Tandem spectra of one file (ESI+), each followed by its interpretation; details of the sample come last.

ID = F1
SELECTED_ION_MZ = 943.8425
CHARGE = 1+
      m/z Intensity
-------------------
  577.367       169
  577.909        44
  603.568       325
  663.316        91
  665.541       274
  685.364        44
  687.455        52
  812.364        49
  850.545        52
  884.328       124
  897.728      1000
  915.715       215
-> Tentative composition C59H111N2O6+. Another ion of the same compound would help confirm this. Much of the strong signal is not assigned to this ion. RT = 1752 s

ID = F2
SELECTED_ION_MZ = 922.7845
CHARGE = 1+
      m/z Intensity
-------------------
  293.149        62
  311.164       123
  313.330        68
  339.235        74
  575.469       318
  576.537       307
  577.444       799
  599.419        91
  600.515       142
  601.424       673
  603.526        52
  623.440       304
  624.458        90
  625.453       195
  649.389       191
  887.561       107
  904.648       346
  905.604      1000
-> Tentative composition C59H104NO6+. Much of the strong signal is not assigned to this ion. RT = 1754 s

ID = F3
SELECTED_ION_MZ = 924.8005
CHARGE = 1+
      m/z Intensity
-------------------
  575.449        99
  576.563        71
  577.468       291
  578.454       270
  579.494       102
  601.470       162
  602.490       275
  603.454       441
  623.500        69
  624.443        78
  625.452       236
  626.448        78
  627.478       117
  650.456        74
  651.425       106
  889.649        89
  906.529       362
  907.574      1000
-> Tentative composition C59H106NO6+. Much of the strong signal is not assigned to this ion. RT = 1763 s

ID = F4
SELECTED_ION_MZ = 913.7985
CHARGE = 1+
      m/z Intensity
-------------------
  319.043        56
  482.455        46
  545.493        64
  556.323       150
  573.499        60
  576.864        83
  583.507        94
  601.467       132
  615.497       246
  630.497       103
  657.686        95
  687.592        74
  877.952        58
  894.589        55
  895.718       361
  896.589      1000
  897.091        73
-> Tentative composition C57H105N2O6+. Another ion of the same compound would help confirm this. Much of the strong signal is not assigned to this ion. RT = 1804 s

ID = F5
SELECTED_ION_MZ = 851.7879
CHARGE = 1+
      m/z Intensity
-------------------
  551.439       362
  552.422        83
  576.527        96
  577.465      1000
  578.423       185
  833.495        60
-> Tentative composition C53H104NO6+. What was isolated is the M+1 isotope of that ion. RT = 1823 s

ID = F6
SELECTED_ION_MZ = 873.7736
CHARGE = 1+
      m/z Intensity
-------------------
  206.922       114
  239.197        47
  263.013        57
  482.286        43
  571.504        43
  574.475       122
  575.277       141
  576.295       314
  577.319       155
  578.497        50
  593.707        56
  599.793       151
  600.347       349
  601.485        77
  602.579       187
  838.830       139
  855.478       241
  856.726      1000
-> Tentative composition C55H102NO6+. What was isolated is the M+1 isotope of that ion. RT = 1834 s

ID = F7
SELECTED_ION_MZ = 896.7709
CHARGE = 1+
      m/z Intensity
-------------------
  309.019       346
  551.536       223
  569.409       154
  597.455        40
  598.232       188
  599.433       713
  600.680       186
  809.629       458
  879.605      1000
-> Tentative composition C55H103NNaO6+. Another ion of the same compound would help confirm this. Much of the strong signal is not assigned to this ion. RT = 1836 s

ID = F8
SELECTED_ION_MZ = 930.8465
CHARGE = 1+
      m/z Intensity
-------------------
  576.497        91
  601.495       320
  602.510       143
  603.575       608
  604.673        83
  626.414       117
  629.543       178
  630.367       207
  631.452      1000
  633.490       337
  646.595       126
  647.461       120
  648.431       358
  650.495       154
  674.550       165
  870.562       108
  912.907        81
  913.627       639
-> Tentative composition C59H112NO6+. Much of the strong signal is not assigned to this ion. RT = 1845 s

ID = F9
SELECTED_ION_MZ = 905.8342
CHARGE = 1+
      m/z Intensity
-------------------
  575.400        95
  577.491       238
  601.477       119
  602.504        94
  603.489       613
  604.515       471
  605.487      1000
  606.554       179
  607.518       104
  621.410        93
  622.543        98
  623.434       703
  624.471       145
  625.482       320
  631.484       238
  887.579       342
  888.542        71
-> Tentative composition C57H110NO6+. What was isolated is the M+1 isotope of that ion. RT = 1851 s

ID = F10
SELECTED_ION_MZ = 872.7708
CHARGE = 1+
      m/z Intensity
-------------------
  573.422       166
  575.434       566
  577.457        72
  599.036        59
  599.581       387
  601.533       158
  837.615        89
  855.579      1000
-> Tentative composition C55H102NO6+. Much of the strong signal is not assigned to this ion. RT = 1854 s

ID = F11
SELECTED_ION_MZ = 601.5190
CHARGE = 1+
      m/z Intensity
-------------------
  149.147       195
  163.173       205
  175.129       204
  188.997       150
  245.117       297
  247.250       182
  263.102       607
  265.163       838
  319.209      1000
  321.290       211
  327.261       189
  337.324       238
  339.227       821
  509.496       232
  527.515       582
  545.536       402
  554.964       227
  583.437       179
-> Tentative composition C39H69O4+. A better scan would help confirm this. Much of the strong signal is not assigned to this ion. RT = 1887 s

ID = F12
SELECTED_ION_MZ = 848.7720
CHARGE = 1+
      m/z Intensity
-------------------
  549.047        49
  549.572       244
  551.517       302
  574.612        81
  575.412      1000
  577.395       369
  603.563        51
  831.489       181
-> Tentative composition C53H102NO6+. A better scan would help confirm this. Much of the strong signal is not assigned to this ion. RT = 1911 s

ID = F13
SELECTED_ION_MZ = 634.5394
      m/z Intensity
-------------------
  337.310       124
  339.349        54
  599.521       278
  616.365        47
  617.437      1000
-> Tentative composition C37H73NNaO5+. Another ion of the same compound would help confirm this. Much of the strong signal is not assigned to this ion. RT = 1996 s

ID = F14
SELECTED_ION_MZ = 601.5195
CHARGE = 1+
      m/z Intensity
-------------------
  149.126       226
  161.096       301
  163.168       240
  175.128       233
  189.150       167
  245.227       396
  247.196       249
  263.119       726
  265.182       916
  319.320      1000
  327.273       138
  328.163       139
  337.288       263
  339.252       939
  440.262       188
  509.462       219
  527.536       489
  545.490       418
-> Tentative composition C39H69O4+. Much of the strong signal is not assigned to this ion. RT = 2019 s

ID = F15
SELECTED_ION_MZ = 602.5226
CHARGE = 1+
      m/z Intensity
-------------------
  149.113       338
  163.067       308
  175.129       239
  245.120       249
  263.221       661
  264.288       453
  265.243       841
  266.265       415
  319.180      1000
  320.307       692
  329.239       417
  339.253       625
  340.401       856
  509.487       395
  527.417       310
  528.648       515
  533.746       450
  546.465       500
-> Tentative composition C39H69O4+. What was isolated is the M+1 isotope of that ion. RT = 2021 s

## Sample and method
Source: Mus musculus
MS platform: LTQ-FT Thermo Scientific
Study design: Lipid droplets were isolated from hepatocytes of mice that were fed normal chow, fasted, or fed a high-fat diet. Lipidomic profiles of triacylglycerols and phospholipids were compared to see how nutritional stress changes the lipid droplet lipidome.
Method: phospholipid positive mode LC-MS, FT-ICR
Treatment: fasted, normal chow diet
Material: hepatocyte lipid droplets
Genotype: wild type
Title: MetaboLights MTBLS26 - GNPS Lipidomic analysis of lipid droplets from murine hepatocytes reveals distinct signatures for nutritional stress.
